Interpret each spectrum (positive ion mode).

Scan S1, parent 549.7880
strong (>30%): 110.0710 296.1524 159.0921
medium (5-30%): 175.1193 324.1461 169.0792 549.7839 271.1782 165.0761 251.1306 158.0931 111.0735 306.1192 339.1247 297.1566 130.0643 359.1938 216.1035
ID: By mass alone: 159.0921 C10H11N2+, 130.0643 C9H8N+, 110.0710 C5H8N3+. Possible markers: 159.0921 (tryptophan immonium), 110.0710 (histidine immonium). It comes off at 220 s.

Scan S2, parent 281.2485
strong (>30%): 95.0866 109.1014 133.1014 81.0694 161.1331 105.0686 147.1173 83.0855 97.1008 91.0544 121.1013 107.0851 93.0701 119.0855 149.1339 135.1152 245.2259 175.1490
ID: Assigned ions: 147.1173 C11H15+, 133.1014 C10H13+, 109.1014 C8H13+, 97.1008 C7H13+, 83.0855 C6H11+, 81.0694 C6H9+. Ion formula C18H33O2+; adduct and structure open. Likely class: Fatty Acyls. (p = 1.00). It comes off at 511 s.

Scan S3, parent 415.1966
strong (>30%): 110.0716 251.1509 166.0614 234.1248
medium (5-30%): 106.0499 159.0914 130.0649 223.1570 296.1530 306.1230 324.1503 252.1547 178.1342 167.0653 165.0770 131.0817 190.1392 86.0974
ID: By mass alone: 159.0914 C10H11N2+, 130.0649 C9H8N+, 106.0499 C3H8NO3+. Possible markers: 159.0914 (tryptophan immonium), 130.0649 (indole methylene). It comes off at 198 s.

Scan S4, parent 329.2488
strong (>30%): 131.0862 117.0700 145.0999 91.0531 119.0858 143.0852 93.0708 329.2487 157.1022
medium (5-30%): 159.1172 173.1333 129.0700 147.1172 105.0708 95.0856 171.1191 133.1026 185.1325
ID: Peaks explained: 131.0862 C10H11+, 119.0858 C9H11+, 117.0700 C9H9+. Probably FA 22:6, C22H32O2, as [M+H]+. (p = 0.73). It comes off at 441 s.

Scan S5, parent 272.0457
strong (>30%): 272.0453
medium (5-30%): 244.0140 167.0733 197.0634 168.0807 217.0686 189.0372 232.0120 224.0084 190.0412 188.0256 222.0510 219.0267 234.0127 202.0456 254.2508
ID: Main product ions: 244.0140 C11H6ClF3N+, 224.0084 C11H5ClF2N+, 168.0807 C12H10N+. Ion formula C13H10ClF3N+; adduct and structure open. It comes off at 379 s.

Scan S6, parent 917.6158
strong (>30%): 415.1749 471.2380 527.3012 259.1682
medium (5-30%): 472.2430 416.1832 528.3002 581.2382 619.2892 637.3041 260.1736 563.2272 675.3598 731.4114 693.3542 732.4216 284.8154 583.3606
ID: Assigned ions: 527.3012 C31H43O7+, 471.2380 C27H35O7+, 415.1749 C23H27O7+. [M+H]+ of C56H84O10, probably CC(C)(C)c1cc(CCC(=O)OCC(CO)(COC(=O)CCc2cc(C(C)(C)C)c(O)c(C(C)(C)C)c2)COC(=O)CCc2cc(C(C)(C)C)c(O)c(C(C)(C)C)c2)cc(C(C)(C)C)c1O. (p = 0.72). It comes off at 604 s.
Ranked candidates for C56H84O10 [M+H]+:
CC(C)(C)c1cc(CCC(=O)OCC(CO)(COC(=O)CCc2cc(C(C)(C)C)c(O)c(C(C)(C)C)c2)COC(=O)CCc2cc(C(C)(C)C)c(O)c(C(C)(C)C)c2)cc(C(C)(C)C)c1O (0.72)
none of these (0.28)

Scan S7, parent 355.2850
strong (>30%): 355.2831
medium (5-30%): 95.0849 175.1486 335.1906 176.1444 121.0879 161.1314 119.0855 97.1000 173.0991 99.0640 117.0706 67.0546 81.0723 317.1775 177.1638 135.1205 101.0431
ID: Assigned ions: 175.1486 C13H19+, 95.0849 C7H11+. Tentative composition C21H39O4+. It comes off at 486 s.

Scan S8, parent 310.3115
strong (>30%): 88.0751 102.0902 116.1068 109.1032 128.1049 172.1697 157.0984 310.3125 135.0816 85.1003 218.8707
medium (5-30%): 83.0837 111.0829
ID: Assigned ions: 172.1697 C10H22NO+, 116.1068 C6H14NO+, 88.0751 C4H10NO+. Likely formula C20H39NO ([M+H]+, ion C20H40NO+). It comes off at 583 s.

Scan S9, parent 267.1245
strong (>30%): 226.0861 267.1248 227.0920
medium (5-30%): 198.0943 251.0990 239.1319 144.0677 197.0809 107.0608 225.0825 159.1201 211.0943 240.1069 161.0695 183.0769 250.0942 159.0565
ID: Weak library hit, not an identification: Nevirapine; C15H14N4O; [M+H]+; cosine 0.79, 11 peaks. Tentative formulas, best first: C15H15N4O+ (score 0.95, explains 42%). If right, neutral C15H14N4O, [M+H]+. It comes off at 245 s.

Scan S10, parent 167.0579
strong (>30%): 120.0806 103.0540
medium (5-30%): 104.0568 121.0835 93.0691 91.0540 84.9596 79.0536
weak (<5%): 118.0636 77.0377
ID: Ion formula C6H7N4O2+; adduct and structure open. Much of the strong signal is not assigned to this ion. It comes off at 29 s.

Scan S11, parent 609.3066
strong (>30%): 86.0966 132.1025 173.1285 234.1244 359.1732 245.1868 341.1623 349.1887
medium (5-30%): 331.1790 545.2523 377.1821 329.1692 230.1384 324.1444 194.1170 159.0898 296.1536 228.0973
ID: By mass alone: 132.1025 C6H14NO2+, 86.0966 C5H12N+. Possible markers: 86.0966 (leucine or isoleucine immonium). It comes off at 253 s.

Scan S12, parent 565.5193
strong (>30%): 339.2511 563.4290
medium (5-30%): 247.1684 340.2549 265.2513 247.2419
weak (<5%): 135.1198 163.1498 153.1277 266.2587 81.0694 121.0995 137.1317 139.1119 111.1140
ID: Main product ions: 339.2511 C20H35O4+, 247.1684 C16H23O2+. Tentative composition C36H69O4+. (p = 0.67). It comes off at 538 s.

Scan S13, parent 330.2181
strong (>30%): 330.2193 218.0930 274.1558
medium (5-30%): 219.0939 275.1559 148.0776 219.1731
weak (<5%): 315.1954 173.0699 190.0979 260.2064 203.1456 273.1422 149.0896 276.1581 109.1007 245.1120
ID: Tentative formulas, best first: C19H28N3O2+ (score 0.43, explains 52%). Precursor loses C4H8 to 274.1558. It comes off at 326 s.

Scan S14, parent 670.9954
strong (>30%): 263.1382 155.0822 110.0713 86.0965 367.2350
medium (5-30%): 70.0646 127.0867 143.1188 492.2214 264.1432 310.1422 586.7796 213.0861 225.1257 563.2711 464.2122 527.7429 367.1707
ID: By mass alone: 143.1188 C7H15N2O+, 127.0867 C6H11N2O+, 86.0965 C5H12N+, 70.0646 C4H8N+. Possible markers: 86.0965 (leucine or isoleucine immonium), 70.0646 (proline immonium). It comes off at 269 s.

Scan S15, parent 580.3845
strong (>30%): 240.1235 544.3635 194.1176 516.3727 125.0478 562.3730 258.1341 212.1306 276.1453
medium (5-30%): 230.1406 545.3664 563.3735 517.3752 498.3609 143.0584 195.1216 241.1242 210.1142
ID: Fragments: 544.3635 C32H50NO6+, 240.1235 C12H18NO4+, 194.1176 C11H16NO2+. Tentative composition C32H54NO8+. (p = 0.69). It comes off at 433 s.

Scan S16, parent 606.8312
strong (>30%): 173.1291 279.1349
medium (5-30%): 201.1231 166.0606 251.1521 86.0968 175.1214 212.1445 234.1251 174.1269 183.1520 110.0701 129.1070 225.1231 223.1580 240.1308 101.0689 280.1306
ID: By mass alone: 174.1269 C12H16N+, 86.0968 C5H12N+. Possible markers: 86.0968 (leucine or isoleucine immonium). It comes off at 237 s.

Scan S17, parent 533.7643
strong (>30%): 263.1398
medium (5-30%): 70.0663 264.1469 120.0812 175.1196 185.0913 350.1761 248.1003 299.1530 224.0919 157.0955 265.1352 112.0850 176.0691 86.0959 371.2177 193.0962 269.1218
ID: By mass alone: 120.0812 C8H10N+, 86.0959 C5H12N+. It comes off at 239 s.

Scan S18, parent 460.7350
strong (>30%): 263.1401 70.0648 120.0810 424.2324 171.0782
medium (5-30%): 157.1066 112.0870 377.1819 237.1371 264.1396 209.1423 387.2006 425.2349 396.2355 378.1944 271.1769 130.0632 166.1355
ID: By mass alone: 120.0810 C8H10N+, 70.0648 C4H8N+. Possible markers: 120.0810 (phenylalanine immonium), 70.0648 (proline immonium). It comes off at 233 s.

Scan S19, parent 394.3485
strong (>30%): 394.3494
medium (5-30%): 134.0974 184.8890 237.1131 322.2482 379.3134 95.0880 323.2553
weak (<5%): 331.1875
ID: Ion formula C28H44N+; adduct and structure open. This scan alone may not settle the call. It comes off at 622 s.

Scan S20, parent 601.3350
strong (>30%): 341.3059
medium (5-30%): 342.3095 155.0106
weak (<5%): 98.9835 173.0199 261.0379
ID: Fragment formulas: 341.3059 C21H41O3+, 155.0106 C3H8O5P+, 98.9835 H4O4P+. Probably LPI 18:0, C27H53O12P, as [M+H]+. (p = 0.78). It comes off at 447 s.

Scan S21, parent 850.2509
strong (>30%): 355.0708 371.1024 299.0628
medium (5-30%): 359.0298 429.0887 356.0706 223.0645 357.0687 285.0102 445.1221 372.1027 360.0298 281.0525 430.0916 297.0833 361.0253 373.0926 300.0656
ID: Reads as siloxane background ion. (p = 0.95). It comes off at 649 s.

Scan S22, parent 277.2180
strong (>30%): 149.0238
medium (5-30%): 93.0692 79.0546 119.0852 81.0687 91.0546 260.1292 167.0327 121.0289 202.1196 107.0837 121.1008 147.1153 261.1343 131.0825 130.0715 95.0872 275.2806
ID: Tentative composition C18H29O2+. This scan alone may not settle the call. Much of the strong signal is not assigned to this ion. It comes off at 407 s.

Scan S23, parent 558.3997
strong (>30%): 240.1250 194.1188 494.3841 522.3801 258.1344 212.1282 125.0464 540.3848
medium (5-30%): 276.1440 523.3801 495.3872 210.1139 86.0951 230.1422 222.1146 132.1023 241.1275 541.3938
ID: Peaks explained: 522.3801 C30H52NO6+, 494.3841 C29H52NO5+. Likely formula C30H55NO8 ([M+H]+, ion C30H56NO8+). (p = 0.97). It comes off at 454 s.

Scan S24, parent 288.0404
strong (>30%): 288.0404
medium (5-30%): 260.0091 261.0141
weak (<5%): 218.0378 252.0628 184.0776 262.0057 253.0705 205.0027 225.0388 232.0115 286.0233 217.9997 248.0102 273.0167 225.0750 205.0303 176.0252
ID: Precursor loses C2H4 to 260.0091, HCl to 252.0628. It comes off at 462 s.

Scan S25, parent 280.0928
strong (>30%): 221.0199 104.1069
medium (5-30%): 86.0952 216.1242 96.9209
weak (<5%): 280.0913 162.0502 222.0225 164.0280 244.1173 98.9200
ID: [M+Na]+ of C8H20NO6P, probably Glycero-3-phosphocholine, C[N+](C)(C)CCOP(=O)([O-])OCC(O)CO. Likely class: Glycerophospholipids. (p = 0.84). It comes off at 10 s.
Ranked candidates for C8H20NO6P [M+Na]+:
Glycero-3-phosphocholine, C[N+](C)(C)CCOP(=O)([O-])OCC(O)CO (0.84)
beta-glycerylphosphocholine, C[N+](C)(C)CCOP(=O)([O-])OC(CO)CO (0.03)
none of these (0.13)

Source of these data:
Organism or sample type: Homo sapiens
MS platform: maXis
Study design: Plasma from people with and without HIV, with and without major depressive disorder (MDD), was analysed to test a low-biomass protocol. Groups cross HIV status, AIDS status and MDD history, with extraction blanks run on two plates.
Mdd onset: Before HIV
Material: blood plasma
Clinical group: HIV+, Current MDD
Study: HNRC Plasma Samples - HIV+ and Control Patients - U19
